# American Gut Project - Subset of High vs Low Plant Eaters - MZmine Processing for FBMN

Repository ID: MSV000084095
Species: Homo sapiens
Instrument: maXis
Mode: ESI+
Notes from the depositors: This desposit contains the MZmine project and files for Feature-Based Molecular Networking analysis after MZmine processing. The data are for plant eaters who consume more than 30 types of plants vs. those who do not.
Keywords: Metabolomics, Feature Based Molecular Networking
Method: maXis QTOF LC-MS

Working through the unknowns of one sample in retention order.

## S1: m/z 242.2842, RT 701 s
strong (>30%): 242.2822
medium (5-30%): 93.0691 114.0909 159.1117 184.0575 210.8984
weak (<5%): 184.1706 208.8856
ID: Best ion formula, uncertain: C16H36N+.

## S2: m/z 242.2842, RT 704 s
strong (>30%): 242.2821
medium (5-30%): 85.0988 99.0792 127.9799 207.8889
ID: Ion formula C16H36N+; adduct and structure open.

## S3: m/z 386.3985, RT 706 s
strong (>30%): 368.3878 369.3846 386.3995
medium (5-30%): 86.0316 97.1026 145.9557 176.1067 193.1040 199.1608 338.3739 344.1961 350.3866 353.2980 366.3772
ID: Best ion formula, uncertain: C24H52NO2+. Some main peaks are unassigned, so the spectrum may be mixed.

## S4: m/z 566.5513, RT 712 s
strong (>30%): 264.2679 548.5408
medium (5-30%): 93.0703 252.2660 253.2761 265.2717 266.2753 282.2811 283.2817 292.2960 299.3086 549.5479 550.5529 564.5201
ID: Likely formula C36H71NO3 ([M+H]+, ion C36H72NO3+). This scan alone may not settle the call.
Peaks: m/z 93.0703 C7H9+; m/z 252.2660 C17H34N+; m/z 264.2679 C18H34N+

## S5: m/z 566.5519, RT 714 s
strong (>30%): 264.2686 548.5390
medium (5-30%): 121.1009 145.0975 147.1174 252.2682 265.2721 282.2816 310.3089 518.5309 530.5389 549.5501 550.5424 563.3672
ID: Likely formula C36H71NO3 ([M+H]+, ion C36H72NO3+). This scan alone may not settle the call.
Peaks: m/z 121.1009 C9H13+; m/z 252.2682 C17H34N+; m/z 264.2686 C18H34N+; m/z 310.3089 C20H40NO+; m/z 548.5390 C36H70NO2+ loss of H2O

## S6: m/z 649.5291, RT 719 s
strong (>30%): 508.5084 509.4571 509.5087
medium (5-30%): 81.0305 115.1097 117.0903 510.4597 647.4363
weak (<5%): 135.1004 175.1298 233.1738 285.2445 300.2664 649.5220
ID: Tentatively the lipid PE-Cer 33:0;O2 (C35H73N2O6P, [M+H]+).

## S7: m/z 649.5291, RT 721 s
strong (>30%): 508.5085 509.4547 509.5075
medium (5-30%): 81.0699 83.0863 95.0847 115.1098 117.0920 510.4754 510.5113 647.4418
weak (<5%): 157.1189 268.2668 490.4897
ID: Tentatively the lipid PE-Cer 33:0;O2 (C35H73N2O6P, [M+H]+).
Peaks: m/z 81.0699 C6H9+; m/z 95.0847 C7H11+; m/z 508.5085 C33H66NO2+

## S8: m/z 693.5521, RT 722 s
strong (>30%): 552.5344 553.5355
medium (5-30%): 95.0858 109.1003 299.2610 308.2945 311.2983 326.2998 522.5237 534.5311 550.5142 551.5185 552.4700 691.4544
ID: Best ion formula, uncertain: C37H78N2O7P+.
Peaks: m/z 95.0858 C7H11+; m/z 109.1003 C8H13+; m/z 308.2945 C20H38NO+; m/z 522.5237 C34H68NO2+; m/z 550.5142 C35H68NO3+; m/z 552.4700 C30H67NO5P+; m/z 552.5344 C35H70NO3+

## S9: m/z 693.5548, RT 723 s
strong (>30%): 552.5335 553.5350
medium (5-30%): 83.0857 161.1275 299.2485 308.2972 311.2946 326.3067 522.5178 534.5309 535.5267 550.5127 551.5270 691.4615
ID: Tentatively the lipid PE-Cer 35:0;O3 (C37H77N2O7P, [M+H]+).
Peaks: m/z 83.0857 C6H11+; m/z 161.1275 C7H17N2O2+; m/z 311.2946 C20H39O2+; m/z 552.5335 C35H70NO3+

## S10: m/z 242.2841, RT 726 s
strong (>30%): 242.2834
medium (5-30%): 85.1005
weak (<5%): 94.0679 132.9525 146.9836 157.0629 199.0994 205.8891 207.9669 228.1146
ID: Ion formula C16H36N+; adduct and structure open.

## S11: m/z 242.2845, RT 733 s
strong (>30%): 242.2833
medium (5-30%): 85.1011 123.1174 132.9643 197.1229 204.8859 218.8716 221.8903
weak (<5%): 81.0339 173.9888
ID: Ion formula C16H36N+; adduct and structure open.

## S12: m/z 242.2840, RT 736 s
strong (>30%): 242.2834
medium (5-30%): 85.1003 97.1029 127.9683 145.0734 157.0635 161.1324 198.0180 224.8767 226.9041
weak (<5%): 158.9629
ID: Ion formula C16H36N+; adduct and structure open.

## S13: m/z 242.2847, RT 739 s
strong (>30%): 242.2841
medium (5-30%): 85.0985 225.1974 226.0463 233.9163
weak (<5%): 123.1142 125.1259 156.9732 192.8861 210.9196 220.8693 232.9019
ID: Best ion formula, uncertain: C16H36N+.

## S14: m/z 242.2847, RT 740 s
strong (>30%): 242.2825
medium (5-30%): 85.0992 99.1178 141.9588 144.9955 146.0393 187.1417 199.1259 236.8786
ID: Best ion formula, uncertain: C16H36N+.

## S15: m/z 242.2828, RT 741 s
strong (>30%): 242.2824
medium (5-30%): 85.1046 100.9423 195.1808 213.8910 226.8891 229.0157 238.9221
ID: Ion formula C16H36N+; adduct and structure open. This scan alone may not settle the call.

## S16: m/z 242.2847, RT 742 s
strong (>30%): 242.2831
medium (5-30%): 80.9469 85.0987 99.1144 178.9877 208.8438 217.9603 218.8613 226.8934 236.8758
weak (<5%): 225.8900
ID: Best ion formula, uncertain: C16H36N+.

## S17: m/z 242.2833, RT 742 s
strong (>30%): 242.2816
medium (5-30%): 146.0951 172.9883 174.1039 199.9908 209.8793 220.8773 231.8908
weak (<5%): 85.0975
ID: Best ion formula, uncertain: C16H36N+.

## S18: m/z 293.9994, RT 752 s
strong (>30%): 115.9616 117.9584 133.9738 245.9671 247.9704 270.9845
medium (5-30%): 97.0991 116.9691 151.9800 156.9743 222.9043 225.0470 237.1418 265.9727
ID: Likely inorganic or metal-containing ion.

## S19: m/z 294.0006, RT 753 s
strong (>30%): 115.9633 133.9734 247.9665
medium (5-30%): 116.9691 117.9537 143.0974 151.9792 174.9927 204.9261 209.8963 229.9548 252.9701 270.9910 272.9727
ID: Likely inorganic or metal-containing ion.

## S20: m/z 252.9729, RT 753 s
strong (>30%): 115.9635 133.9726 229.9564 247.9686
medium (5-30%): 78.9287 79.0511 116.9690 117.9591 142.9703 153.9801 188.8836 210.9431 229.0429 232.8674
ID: Likely inorganic or metal-containing ion.

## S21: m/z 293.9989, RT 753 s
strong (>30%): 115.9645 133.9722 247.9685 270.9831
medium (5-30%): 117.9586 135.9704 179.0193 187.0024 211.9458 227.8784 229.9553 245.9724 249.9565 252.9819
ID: Likely inorganic or metal-containing ion.

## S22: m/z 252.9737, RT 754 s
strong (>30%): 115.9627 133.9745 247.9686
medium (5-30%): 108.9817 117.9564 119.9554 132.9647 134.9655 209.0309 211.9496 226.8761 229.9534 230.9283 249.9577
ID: Likely inorganic or metal-containing ion.

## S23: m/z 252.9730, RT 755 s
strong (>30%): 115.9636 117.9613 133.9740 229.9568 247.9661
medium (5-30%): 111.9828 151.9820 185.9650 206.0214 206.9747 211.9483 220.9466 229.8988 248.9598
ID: Likely inorganic or metal-containing ion.

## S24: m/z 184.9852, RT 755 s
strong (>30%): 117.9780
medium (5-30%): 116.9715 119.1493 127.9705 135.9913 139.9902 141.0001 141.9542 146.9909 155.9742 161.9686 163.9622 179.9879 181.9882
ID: Likely inorganic or metal-containing ion.

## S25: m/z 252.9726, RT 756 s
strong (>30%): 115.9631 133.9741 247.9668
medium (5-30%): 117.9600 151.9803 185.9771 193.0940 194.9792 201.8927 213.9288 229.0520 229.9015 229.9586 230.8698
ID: Likely inorganic or metal-containing ion.

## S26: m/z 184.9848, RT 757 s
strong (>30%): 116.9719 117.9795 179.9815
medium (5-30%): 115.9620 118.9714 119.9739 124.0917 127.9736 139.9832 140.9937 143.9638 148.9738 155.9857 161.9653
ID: Likely inorganic or metal-containing ion.

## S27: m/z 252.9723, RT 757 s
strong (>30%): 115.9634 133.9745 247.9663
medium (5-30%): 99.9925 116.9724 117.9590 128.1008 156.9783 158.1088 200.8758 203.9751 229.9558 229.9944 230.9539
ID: Likely inorganic or metal-containing ion.

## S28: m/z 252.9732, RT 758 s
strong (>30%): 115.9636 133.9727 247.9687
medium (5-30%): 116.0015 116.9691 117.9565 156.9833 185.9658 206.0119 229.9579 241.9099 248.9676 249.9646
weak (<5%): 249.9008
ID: Likely inorganic or metal-containing ion.

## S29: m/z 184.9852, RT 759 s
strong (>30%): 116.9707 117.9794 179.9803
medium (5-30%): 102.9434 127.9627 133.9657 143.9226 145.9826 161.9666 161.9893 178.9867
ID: Likely inorganic or metal-containing ion.
